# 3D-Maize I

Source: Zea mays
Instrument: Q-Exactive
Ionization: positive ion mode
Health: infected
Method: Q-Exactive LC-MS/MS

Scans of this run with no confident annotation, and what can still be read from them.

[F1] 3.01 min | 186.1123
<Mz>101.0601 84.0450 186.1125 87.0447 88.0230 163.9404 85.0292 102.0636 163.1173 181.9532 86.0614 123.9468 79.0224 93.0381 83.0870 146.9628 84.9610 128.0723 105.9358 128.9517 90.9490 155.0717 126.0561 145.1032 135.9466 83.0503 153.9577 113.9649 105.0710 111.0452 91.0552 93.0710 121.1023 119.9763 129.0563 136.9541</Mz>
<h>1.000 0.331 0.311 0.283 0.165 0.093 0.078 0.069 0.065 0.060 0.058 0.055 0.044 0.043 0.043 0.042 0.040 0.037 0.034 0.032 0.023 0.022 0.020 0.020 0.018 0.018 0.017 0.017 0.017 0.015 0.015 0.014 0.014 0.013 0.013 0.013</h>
<label>"C5H9O2+ loss of C4H7NO" "C4H6NO+" "precursor" "C4H7O2+ loss of C5H9NO" "" "" "C4H5O2+" "" "" "" "" "" "" "" "" "" "" "" "" "" "" "" "" "" "" "" "" "" "" "" "" "" "" "" "" ""</label>
Result: Best ion formula, uncertain: C9H16NO3+. Confidence 0.78.

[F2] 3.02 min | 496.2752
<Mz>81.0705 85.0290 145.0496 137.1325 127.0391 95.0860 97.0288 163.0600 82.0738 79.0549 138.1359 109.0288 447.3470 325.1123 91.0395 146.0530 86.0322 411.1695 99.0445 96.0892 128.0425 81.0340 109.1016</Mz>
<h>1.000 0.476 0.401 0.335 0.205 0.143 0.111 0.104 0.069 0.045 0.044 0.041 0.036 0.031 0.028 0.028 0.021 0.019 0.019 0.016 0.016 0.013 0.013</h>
<label>"C6H9+" "C4H5O2+" "C6H9O4+" "C10H17+" "C6H7O3+" "C7H11+" "C5H5O2+" "C6H11O5+" "" "C6H7+" "" "C6H5O2+" "" "" "" "" "" "" "" "" "" "" ""</label>
Result: Tentatively Jasminoside N, CC(C)=CCCC(C)=CCOC1OC(COC2OC(CO)C(O)C(O)C2O)C(O)C(O)C1O or a related isomer (C22H38O11, [M+NH4]+). Confidence 0.51.
Candidates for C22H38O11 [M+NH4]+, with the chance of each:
- Jasminoside N, CC(C)=CCCC(C)=CCOC1OC(COC2OC(CO)C(O)C(O)C2O)C(O)C(O)C1O, p=0.12
- C=CC(C)(CCC=C(C)C)OC1OC(CO)C(OC2OC(CO)C(O)C(O)C2O)C(O)C1O, p=0.09
- CC(C)=CCCC(C)=CCOC1OC(CO)C(OC2OC(CO)C(O)C(O)C2O)C(O)C1O, p=0.06
- C=CC(C)(CCC=C(C)C)OC1OC(COC2OC(CO)C(O)C(O)C2O)C(O)C(O)C1O (in silico), p=0.03
- other, p=0.70

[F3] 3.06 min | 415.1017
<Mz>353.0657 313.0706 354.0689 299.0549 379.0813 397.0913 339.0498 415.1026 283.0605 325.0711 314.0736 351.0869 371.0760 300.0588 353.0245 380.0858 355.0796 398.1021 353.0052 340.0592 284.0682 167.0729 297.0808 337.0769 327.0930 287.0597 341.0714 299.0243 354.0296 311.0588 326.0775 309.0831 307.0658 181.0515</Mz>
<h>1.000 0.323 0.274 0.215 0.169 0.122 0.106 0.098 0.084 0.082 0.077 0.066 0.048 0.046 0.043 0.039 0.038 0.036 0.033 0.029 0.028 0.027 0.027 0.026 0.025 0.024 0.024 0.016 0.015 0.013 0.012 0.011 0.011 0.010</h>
<label>"C19H13O7+ loss of C2H6O2" "C17H13O6+" "" "C16H11O6+" "C21H15O7+ loss of 2 H2O" "C21H17O8+ loss of H2O" "C18H11O7+ loss of C3H8O2" "precursor" "C16H11O5+" "C18H13O6+ loss of C3H6O3" "" "C20H15O6+ loss of CH2O2 + H2O" "C19H15O8+ loss of C2H4O" "" "" "" "" "" "" "" "" "" "" "" "" "" "" "" "" "" "" "" "" ""</label>
Result: C21H19O9+; most likely C21H18O9 as [M+H]+. No structure assigned. Confidence 0.86.
Candidates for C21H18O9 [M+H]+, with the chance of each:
- CC1OC(c2c(O)cc(O)c3c(=O)cc(-c4ccc(O)c(O)c4)oc23)CC(=O)C1O, p=0.10
- other, p=0.90

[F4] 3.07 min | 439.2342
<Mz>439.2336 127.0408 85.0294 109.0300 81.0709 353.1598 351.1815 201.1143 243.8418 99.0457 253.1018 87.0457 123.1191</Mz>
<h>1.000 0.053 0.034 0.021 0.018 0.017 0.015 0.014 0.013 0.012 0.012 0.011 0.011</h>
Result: Small ions: 85.0294 C4H5O2+, 81.0709 C6H9+. No formula scored well. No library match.

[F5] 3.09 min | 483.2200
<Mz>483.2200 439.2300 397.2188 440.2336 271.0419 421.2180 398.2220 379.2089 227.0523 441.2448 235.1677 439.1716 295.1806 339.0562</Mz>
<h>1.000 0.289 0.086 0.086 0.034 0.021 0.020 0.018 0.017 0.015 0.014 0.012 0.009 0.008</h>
<label>"precursor" "C21H36NaO8+ loss of CO2" "C19H34NaO7+ loss of C3H2O3" "" "C9H12NaO8+" "" "" "C19H32NaO6+" "C8H12NaO6+" "" "C13H24NaO2+" "" "" ""</label>
Result: C22H36NaO10+; most likely C22H36O10 as [M+Na]+. No structure assigned. Confidence 0.85.

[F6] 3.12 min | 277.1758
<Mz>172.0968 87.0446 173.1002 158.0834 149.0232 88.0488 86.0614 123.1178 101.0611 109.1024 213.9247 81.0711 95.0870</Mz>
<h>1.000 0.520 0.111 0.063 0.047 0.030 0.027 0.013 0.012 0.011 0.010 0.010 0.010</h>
<label>"C8H14NO3+" "C4H7O2+" "" "" "C8H5O3+" "" "" "" "" "" "" "" ""</label>
Result: Best ion formula, uncertain: C12H25N2O5+. Confidence 0.90.

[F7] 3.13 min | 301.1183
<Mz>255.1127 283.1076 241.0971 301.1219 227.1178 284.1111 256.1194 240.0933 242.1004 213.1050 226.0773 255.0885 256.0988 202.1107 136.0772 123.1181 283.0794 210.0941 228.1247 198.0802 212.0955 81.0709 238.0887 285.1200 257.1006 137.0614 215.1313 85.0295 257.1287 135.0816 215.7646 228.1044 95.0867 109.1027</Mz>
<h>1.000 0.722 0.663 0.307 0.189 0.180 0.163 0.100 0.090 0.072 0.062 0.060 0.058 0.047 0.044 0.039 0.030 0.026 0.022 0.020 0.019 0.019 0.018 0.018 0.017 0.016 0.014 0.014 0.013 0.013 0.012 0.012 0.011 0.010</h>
<label>"C15H15N2O2+ loss of CH2O2" "C16H15N2O3+ loss of H2O" "C14H13N2O2+ loss of C2H4O2" "precursor" "C14H15N2O+ loss of C2H2O3" "" "" "" "" "" "" "" "" "" "" "" "" "" "" "" "" "" "" "" "" "" "" "" "" "" "" "" "" ""</label>
Result: C16H17N2O4+; most likely C16H16N2O4 as [M+H]+. No structure assigned. Confidence 0.88.

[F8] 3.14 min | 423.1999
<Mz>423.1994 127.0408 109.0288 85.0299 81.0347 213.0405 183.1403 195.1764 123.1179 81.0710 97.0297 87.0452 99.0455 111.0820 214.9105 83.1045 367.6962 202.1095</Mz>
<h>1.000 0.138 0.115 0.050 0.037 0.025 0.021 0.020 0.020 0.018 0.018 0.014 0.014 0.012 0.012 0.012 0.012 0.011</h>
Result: Ion formula C20H32NaO8+; adduct and structure open. Another ion of the same compound would help confirm this.

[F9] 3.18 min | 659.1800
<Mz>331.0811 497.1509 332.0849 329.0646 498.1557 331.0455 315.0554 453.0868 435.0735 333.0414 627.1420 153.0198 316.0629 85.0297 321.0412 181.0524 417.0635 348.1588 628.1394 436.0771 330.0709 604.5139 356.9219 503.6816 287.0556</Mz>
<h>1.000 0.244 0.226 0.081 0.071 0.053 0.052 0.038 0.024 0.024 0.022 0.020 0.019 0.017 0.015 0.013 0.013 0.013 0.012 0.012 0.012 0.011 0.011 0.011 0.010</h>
<label>"" "" "" "" "" "C16H11O8+" "" "" "" "" "" "" "" "" "" "" "" "" "" "" "" "" "" "" ""</label>
Result: Best ion formula, uncertain: C26H36NaO18+. Confidence 0.51.

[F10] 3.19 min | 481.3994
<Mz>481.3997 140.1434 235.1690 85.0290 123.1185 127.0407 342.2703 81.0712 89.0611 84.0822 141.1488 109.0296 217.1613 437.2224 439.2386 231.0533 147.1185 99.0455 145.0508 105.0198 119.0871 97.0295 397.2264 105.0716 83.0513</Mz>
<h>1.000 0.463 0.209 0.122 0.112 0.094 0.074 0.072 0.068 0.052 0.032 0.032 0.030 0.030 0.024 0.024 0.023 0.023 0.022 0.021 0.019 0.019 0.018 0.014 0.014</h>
<label>"precursor" "C9H18N+" "C15H23O2+" "C4H5O2+" "" "" "" "" "" "" "" "C6H5O2+" "" "" "" "" "" "" "C6H9O4+" "" "" "C5H5O2+" "" "" ""</label>
Result: C28H53N2O4+; most likely C28H52N2O4 as [M+H]+. No structure assigned. Likely class: Fatty Acyls. A better scan would help confirm this. Confidence 0.79.
Candidates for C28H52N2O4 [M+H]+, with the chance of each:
- Bis(2,2,6,6-tetramethyl-4-piperidyl)sebacate, CC1(C)CC(OC(=O)CCCCCCCCC(=O)OC2CC(C)(C)NC(C)(C)C2)CC(C)(C)N1, p=0.20
- bis(2,2,6,6-tetramethylpiperidin-3-yl) decanedioate, CC1(C)CCC(OC(=O)CCCCCCCCC(=O)OC2CCC(C)(C)NC2(C)C)C(C)(C)N1, p=0.04
- other, p=0.76

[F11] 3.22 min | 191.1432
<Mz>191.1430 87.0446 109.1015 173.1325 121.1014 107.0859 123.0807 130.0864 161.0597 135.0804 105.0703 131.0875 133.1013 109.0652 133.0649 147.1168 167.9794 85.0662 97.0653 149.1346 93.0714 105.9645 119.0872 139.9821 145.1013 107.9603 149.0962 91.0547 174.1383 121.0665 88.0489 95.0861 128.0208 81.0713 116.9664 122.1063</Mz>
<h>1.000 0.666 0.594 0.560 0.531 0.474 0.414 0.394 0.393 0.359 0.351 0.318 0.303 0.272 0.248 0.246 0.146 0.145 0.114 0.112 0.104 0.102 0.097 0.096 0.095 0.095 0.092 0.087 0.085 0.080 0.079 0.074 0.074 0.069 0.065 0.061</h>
<label>"precursor" "" "C8H13+ loss of C5H6O" "C13H17+ loss of H2O" "C9H13+ loss of C4H6O" "C8H11+ loss of C5H8O" "C8H11O+ loss of C5H8" "" "" "C9H11O+ loss of C4H8" "C8H9+ loss of C5H10O" "" "C10H13+ loss of C3H6O" "C7H9O+ loss of C6H10" "C9H9O+ loss of C4H10" "C11H15+ loss of C2H4O" "" "" "C6H9O+ loss of C7H10" "" "" "" "" "" "C11H13+ loss of C2H6O" "" "C10H13O+ loss of C3H6" "C7H7+" "" "" "" "C7H11+ loss of C6H8O" "" "" "" ""</label>
Result: Ion formula C13H19O+; adduct and structure open. Confidence 1.00.
Candidates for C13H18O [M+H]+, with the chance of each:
- 4-(2,6,6-trimethylcyclohex-2-en-1-ylidene)but-3-en-2-one, CC(=O)C=C=C1C(C)=CCCC1(C)C, p=0.32
- 4-[(E)-but-2-enylidene]-3,5,5-trimethylcyclohex-2-en-1-one, CC=CC=C1C(C)=CC(=O)CC1(C)C, p=0.07
- other, p=0.61

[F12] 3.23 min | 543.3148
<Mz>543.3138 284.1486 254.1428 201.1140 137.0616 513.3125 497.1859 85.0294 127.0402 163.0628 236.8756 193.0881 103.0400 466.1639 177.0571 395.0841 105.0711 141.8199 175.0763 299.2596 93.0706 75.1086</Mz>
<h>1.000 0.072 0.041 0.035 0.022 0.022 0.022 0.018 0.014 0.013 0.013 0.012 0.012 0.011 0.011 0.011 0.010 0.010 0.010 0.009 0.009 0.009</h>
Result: Best ion formula, uncertain: C26H48NaO10+. A better scan would help confirm this.

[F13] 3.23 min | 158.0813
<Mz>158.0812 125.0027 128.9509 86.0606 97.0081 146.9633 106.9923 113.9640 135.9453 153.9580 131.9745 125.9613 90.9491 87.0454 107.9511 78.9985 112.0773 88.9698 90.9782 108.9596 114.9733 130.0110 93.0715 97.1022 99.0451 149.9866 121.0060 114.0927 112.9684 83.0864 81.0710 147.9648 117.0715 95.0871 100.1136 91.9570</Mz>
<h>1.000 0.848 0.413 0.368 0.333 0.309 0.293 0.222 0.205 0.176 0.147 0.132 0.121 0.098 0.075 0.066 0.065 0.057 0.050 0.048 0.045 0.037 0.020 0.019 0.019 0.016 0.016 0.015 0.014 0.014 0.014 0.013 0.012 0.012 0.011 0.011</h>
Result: Ion formula C7H12NO3+; adduct and structure open. Another ion of the same compound would help confirm this. Much of the strong signal is not assigned to this ion.

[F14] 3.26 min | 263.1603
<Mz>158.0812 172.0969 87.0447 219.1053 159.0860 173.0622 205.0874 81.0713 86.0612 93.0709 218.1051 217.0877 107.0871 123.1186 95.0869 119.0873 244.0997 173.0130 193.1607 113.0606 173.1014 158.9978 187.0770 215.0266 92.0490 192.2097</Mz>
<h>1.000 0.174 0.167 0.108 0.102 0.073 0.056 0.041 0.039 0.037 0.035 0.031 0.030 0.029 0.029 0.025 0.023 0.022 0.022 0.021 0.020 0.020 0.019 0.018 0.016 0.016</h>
<label>"C7H12NO3+" "C8H14NO3+ loss of C3H9NO2" "C4H7O2+" "" "" "" "" "" "" "" "" "" "" "" "" "" "" "" "" "" "" "" "" "" "" ""</label>
Result: Best ion formula, uncertain: C11H23N2O5+. Another ion of the same compound would help confirm this. Confidence 0.76.

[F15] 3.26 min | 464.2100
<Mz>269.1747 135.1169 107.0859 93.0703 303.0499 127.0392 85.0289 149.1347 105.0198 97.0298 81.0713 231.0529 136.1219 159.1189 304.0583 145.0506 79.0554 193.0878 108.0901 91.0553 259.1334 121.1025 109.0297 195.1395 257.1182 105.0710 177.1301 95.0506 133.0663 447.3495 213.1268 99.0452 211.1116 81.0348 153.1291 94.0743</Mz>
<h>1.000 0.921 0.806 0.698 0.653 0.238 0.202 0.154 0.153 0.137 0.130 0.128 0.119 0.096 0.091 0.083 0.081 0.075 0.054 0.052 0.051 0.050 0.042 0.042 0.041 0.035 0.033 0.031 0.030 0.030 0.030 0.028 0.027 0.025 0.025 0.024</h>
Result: Small ions: 135.1169 C10H15+, 107.0859 C8H11+, 93.0703 C7H9+, 91.0553 C7H7+, 85.0289 C4H5O2+. No formula scored well. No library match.

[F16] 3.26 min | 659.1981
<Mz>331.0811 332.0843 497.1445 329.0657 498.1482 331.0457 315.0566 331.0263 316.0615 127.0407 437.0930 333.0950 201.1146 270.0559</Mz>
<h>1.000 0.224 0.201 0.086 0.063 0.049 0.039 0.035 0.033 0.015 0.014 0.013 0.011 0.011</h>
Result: Mass differences fit C6H10O5 to 497.1445. Tentative formulas, best first: C24H39N2O17S+ 0.08. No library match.
